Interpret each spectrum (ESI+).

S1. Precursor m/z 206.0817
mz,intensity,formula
58.0655,27,C3H8N+ (loss of C8H4O3)
67.0545,18,C5H7+ (loss of C6H5NO3)
69.0704,12,C5H9+ (loss of C6H3NO3)
74.0242,12,C2H4NO2+ (loss of C9H8O)
76.0762,100,
95.0498,12,C6H7O+ (loss of C5H5NO2)
95.0862,12,
102.0557,14,C4H8NO2+ (loss of C7H4O)
105.0707,13,C8H9+ (loss of C3H3NO3)
106.0658,11,C7H8N+ (loss of C4H4O3)
108.0816,12,C7H10N+ (loss of C4H2O3)
120.0815,21,C8H10N+ (loss of C3H2O3)
132.0817,28,C9H10N+ (loss of C2H2O3)
136.0767,15,C8H10NO+ (loss of C3H2O2)
146.0610,16,C9H8NO+ (loss of C2H4O2)
146.0975,23,
150.0924,12,C9H12NO+ (loss of C2O2)
160.0767,26,C10H10NO+ (loss of CH2O2)
160.1128,21,
162.0924,69,C10H12NO+ (loss of CO2)
164.0717,18,C9H10NO2+ (loss of C2H2O)
164.1074,19,
170.1187,12,
178.0872,33,C10H12NO2+ (loss of CO)
178.1237,28,
188.0719,12,C11H10NO2+ (loss of H2O)
188.1084,11,
206.0826,51,C11H12NO3+ precursor
Result: The ion is C11H12NO3+. Energy setting: 50.

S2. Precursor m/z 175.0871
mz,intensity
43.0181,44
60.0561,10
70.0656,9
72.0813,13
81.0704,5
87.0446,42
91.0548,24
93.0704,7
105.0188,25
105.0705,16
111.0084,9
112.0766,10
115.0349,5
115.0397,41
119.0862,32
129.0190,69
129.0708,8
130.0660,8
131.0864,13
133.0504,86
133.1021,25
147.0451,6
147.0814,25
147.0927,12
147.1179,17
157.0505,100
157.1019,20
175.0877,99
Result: Best ion formula, uncertain: C10H11N2O+. This scan alone may not settle the call. Energy setting: 30.

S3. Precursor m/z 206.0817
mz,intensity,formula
58.0655,45,C3H8N+ (loss of C8H4O3)
67.0547,22,C5H7+ (loss of C6H5NO3)
69.0704,18,C5H9+ (loss of C6H3NO3)
74.0243,19,C2H4NO2+ (loss of C9H8O)
76.0762,100,
91.0549,13,C7H7+ (loss of C4H5NO3)
95.0498,17,C6H7O+ (loss of C5H5NO2)
95.0862,20,
102.0557,18,C4H8NO2+ (loss of C7H4O)
108.0818,13,C7H10N+ (loss of C4H2O3)
120.0815,31,C8H10N+ (loss of C3H2O3)
132.0816,37,C9H10N+ (loss of C2H2O3)
134.0972,13,C9H12N+ (loss of C2O3)
136.0768,14,C8H10NO+ (loss of C3H2O2)
146.0611,16,C9H8NO+ (loss of C2H4O2)
146.0972,26,
150.0923,17,C9H12NO+ (loss of C2O2)
160.0768,33,C10H10NO+ (loss of CH2O2)
160.1131,21,
162.0924,92,C10H12NO+ (loss of CO2)
164.0721,18,C9H10NO2+ (loss of C2H2O)
164.1081,24,
178.0876,27,C10H12NO2+ (loss of CO)
178.1241,24,
188.0722,18,C11H10NO2+ (loss of H2O)
188.1087,14,
188.1297,15,
206.0828,56,C11H12NO3+ precursor
Result: The ion is C11H12NO3+. Energy setting: 50.

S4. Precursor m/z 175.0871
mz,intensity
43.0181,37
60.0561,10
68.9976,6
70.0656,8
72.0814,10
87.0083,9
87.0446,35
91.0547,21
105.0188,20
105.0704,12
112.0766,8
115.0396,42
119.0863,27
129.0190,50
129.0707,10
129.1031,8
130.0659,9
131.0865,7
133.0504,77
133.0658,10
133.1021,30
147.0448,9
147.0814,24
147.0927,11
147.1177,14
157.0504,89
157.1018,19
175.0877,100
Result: Best ion formula, uncertain: C10H11N2O+. This scan alone may not settle the call. Energy setting: 30.

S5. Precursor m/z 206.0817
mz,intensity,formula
58.0655,32,C3H8N+ (loss of C8H4O3)
67.0547,16,C5H7+ (loss of C6H5NO3)
74.0241,13,C2H4NO2+ (loss of C9H8O)
76.0761,100,
91.0548,12,C7H7+ (loss of C4H5NO3)
95.0498,15,C6H7O+ (loss of C5H5NO2)
95.0862,15,
102.0555,22,C4H8NO2+ (loss of C7H4O)
106.0658,13,C7H8N+ (loss of C4H4O3)
108.0814,13,C7H10N+ (loss of C4H2O3)
120.0816,37,C8H10N+ (loss of C3H2O3)
132.0816,28,C9H10N+ (loss of C2H2O3)
136.0767,15,C8H10NO+ (loss of C3H2O2)
136.1129,12,
146.0609,13,C9H8NO+ (loss of C2H4O2)
146.0975,24,
147.0690,12,C9H9NO+•
150.0924,15,C9H12NO+ (loss of C2O2)
160.0767,32,C10H10NO+ (loss of CH2O2)
160.1133,16,
162.0924,97,C10H12NO+ (loss of CO2)
164.0719,14,C9H10NO2+ (loss of C2H2O)
164.1080,26,
178.0873,33,C10H12NO2+ (loss of CO)
178.1239,19,
188.0722,17,C11H10NO2+ (loss of H2O)
188.1079,15,
206.0827,50,C11H12NO3+ precursor
Result: The ion is C11H12NO3+. Energy setting: 50.

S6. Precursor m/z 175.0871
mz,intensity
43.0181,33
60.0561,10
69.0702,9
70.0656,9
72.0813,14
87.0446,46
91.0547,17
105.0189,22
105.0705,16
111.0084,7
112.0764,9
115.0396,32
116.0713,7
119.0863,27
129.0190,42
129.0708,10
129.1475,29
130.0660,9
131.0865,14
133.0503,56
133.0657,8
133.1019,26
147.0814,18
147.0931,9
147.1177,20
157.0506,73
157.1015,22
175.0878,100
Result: Best ion formula, uncertain: C10H11N2O+. This scan alone may not settle the call. Energy setting: 30.

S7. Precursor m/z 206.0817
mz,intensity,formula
55.0546,12,C4H7+ (loss of C7H5NO3)
58.0655,23,C3H8N+ (loss of C8H4O3)
67.0547,13,C5H7+ (loss of C6H5NO3)
69.0704,11,C5H9+ (loss of C6H3NO3)
74.0241,18,C2H4NO2+ (loss of C9H8O)
76.0762,100,
91.0548,10,C7H7+ (loss of C4H5NO3)
95.0498,13,C6H7O+ (loss of C5H5NO2)
102.0557,14,C4H8NO2+ (loss of C7H4O)
118.0660,10,C8H8N+ (loss of C3H4O3)
120.0815,32,C8H10N+ (loss of C3H2O3)
132.0817,30,C9H10N+ (loss of C2H2O3)
136.0768,21,C8H10NO+ (loss of C3H2O2)
146.0611,16,C9H8NO+ (loss of C2H4O2)
146.0975,22,
147.0692,10,C9H9NO+•
150.0923,14,C9H12NO+ (loss of C2O2)
160.0766,34,C10H10NO+ (loss of CH2O2)
160.1134,16,
162.0925,87,C10H12NO+ (loss of CO2)
164.0718,14,C9H10NO2+ (loss of C2H2O)
164.1082,14,
170.1187,11,
178.0874,30,C10H12NO2+ (loss of CO)
178.1239,13,
188.0717,17,C11H10NO2+ (loss of H2O)
188.1084,13,
206.0830,44,C11H12NO3+ precursor
Result: The ion is C11H12NO3+. Energy setting: 50.

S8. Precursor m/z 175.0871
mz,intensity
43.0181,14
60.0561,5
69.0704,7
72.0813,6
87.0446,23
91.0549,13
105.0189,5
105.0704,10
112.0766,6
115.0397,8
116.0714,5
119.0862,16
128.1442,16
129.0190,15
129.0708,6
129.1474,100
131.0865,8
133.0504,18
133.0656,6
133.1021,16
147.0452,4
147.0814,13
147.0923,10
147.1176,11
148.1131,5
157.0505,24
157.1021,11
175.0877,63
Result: Best ion formula, uncertain: C10H11N2O+. This scan alone may not settle the call. Energy setting: 30.

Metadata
Acquired on: Thermo Orbitrap Exploris 480
Extract: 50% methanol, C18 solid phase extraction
Material: feces
Clinical group: healthy control
Run details: sample source: Fecal sample; condition: Control; chromatography: Reversed phase; CORTECS UPLC T3 (50 x 2.1mm, 1.6um)
Title: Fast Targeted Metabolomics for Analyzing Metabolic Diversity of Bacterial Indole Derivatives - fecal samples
